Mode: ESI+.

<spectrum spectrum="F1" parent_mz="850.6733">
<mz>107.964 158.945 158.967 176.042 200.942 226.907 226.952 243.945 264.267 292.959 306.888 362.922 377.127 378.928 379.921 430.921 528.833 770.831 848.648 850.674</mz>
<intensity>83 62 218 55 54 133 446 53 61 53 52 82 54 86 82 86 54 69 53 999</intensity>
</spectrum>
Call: Best ion formula, uncertain: C48H93NNaO9+. This ion alone may not settle the call. RT = 655 s

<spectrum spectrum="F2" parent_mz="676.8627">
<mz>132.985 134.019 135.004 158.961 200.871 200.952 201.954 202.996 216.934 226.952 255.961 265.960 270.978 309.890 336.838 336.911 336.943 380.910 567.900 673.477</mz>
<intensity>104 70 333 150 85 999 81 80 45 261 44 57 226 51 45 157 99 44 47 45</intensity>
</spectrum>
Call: Likely inorganic or metal-containing ion. RT = 656 s

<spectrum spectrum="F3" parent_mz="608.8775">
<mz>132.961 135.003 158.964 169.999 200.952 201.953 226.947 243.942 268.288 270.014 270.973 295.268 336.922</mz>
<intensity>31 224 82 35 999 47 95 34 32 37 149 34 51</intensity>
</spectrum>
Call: Likely inorganic or metal-containing ion. RT = 660 s

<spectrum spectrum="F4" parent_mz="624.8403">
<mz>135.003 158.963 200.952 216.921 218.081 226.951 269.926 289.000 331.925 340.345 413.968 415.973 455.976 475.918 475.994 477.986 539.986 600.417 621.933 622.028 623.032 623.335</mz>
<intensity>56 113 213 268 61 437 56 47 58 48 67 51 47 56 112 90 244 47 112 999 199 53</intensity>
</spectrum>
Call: Likely inorganic or metal-containing ion. A better scan would help confirm this. RT = 663 s

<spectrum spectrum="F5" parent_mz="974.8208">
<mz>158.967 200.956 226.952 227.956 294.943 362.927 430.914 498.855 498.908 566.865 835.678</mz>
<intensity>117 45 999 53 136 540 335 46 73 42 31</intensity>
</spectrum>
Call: Best ion formula, uncertain: C63H108NO6+. A better scan would help confirm this. Much of the strong signal is not assigned to this ion. RT = 668 s

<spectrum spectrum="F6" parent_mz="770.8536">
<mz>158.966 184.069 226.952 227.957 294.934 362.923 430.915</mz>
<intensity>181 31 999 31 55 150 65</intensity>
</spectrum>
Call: Likely salt cluster ion: C11H7O18F6Na10+. RT = 672 s

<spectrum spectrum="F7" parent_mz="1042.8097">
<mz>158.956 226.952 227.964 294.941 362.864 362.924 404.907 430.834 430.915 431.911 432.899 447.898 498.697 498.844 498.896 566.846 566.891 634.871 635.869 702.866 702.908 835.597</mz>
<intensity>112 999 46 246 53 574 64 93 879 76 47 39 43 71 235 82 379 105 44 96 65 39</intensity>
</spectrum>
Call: Likely salt cluster ion: C15H13O28F3Na15+. RT = 672 s

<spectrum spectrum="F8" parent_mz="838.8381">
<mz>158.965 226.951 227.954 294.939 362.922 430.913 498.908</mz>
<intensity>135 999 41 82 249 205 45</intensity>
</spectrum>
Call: Likely salt cluster ion: C12H8O20F6Na11+. RT = 678 s

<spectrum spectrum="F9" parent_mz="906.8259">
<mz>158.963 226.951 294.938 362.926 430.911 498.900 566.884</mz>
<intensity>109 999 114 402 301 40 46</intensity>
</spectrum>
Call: Likely salt cluster ion: C13H13O26Na14+. RT = 686 s

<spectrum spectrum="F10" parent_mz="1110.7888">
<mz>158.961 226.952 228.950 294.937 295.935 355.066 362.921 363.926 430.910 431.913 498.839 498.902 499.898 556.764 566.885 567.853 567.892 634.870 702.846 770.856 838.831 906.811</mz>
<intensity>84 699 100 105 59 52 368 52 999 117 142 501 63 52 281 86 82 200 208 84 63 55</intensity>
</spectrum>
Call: Likely salt cluster ion: C16H12O28F6Na15+. RT = 687 s

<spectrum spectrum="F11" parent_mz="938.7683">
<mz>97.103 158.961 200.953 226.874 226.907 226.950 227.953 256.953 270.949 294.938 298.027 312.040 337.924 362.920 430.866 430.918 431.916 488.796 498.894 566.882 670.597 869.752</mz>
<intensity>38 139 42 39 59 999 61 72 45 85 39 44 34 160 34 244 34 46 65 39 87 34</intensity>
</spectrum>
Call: Likely salt cluster ion: C10H17O27P2Na10K2+. A better scan would help confirm this. RT = 688 s

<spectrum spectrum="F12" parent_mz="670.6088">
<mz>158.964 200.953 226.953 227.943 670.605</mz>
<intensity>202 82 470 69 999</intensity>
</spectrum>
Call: Likely inorganic or metal-containing ion. A better scan would help confirm this. RT = 690 s

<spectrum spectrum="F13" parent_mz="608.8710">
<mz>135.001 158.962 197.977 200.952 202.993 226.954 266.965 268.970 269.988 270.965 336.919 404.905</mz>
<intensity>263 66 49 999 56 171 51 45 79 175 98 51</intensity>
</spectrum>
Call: Likely inorganic or metal-containing ion. RT = 694 s

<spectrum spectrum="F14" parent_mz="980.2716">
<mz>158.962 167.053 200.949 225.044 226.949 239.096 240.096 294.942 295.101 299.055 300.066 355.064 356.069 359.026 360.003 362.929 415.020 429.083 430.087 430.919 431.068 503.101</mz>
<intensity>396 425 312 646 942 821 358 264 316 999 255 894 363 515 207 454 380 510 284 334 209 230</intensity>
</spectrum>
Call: Likely siloxane background ion. A better scan would help confirm this. RT = 699 s

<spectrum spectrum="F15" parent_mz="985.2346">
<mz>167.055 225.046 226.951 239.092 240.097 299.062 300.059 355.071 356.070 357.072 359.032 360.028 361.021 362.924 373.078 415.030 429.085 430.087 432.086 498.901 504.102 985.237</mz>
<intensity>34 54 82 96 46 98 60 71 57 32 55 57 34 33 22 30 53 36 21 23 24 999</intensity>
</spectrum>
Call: Likely siloxane background ion. RT = 699 s

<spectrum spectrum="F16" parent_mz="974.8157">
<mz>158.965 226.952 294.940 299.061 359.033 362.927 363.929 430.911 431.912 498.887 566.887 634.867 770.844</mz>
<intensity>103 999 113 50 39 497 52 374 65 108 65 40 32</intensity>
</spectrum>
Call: Likely salt cluster ion: C14H14O28Na15+. RT = 700 s

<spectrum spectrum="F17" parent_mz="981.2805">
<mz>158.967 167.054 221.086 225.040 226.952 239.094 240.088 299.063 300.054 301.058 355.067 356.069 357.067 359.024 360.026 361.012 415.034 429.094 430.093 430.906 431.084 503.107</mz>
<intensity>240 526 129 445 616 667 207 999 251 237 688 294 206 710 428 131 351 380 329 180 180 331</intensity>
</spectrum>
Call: Likely siloxane background ion. RT = 704 s

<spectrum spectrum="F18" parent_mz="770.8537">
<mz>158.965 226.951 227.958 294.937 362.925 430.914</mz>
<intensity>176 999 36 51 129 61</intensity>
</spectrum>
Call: Likely salt cluster ion: C11H7O18F6Na10+. A better scan would help confirm this. RT = 705 s

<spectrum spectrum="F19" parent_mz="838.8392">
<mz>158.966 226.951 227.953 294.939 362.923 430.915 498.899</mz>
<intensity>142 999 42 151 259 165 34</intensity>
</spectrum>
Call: Likely salt cluster ion: C12H8O20F6Na11+. RT = 708 s

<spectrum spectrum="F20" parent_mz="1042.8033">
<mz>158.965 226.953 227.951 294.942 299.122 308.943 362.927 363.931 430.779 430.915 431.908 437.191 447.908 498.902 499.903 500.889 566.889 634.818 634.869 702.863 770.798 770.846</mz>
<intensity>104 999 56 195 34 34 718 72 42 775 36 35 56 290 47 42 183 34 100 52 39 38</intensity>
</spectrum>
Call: Likely salt cluster ion: C15H13O28F3Na15+. RT = 716 s

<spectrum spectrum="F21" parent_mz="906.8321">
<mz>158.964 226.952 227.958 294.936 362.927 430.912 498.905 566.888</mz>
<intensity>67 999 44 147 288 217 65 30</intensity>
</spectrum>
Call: Likely salt cluster ion: C13H13O26Na14+. A better scan would help confirm this. RT = 717 s

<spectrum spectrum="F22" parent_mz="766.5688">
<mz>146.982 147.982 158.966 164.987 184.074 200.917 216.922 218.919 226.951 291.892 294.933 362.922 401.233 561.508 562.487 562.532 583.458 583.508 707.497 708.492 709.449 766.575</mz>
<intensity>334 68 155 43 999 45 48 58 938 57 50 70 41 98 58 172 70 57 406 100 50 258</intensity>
<annotation>"" "" "" "" "" "" "" "" "" "" "" "" "" "" "" "" "" "C39H67O3+" "C41H72O7P+" "C40H71NO7P+" "" "precursor"</annotation>
</spectrum>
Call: Best ion formula, uncertain: C44H81NO7P+. RT = 731 s

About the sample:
Source given for the study: animalia
MS platform: maXis
Preparation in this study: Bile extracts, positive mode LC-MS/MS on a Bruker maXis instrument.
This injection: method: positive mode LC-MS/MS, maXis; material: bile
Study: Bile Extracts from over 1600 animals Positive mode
Tags: Bile Acids, Animals, Bile Salts
Repository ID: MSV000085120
